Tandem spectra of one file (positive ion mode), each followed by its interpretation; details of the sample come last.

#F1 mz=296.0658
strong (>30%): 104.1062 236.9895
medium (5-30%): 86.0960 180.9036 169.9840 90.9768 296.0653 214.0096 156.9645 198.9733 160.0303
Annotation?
Likely Glycero-3-phosphocholine, C[N+](C)(C)CCOP(=O)([O-])OCC(O)CO (C8H20NO6P, [M+K]+). Confidence 0.89. Retention 0.3 min.
Annotated peaks: m/z 296.0653 C8H20KNO6P+ (precursor); m/z 104.1062 C5H14NO+ choline; m/z 86.0960 C5H12N+
Candidates for C8H20NO6P [M+K]+, with the chance of each: 0.89 Glycero-3-phosphocholine, C[N+](C)(C)CCOP(=O)([O-])OCC(O)CO; 0.11 something else

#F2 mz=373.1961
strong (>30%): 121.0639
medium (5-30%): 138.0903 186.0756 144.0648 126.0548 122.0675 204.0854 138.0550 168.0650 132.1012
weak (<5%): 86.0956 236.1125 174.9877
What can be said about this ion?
Low-mass fragments fit 144.0648 C6H10NO3+, 138.0550 C7H8NO2+, 126.0548 C6H8NO2+. Candidate ion formulas, none certain: C17H29N2O7+ (score 0.35, explains 83%). Retention 0.6 min.

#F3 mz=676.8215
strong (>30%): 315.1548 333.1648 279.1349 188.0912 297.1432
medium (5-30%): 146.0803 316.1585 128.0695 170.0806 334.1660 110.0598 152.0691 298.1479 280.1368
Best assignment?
Low-mass fragments fit 146.0803 C6H12NO3+, 110.0598 C6H8NO+. Retention 3.3 min.

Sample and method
Species: Rattus norvegicus
Mass spectrometer: impact
Preparation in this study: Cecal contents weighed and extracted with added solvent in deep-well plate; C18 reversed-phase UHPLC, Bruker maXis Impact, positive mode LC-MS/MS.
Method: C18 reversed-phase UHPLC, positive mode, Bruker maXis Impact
Material: cecal content
MassIVE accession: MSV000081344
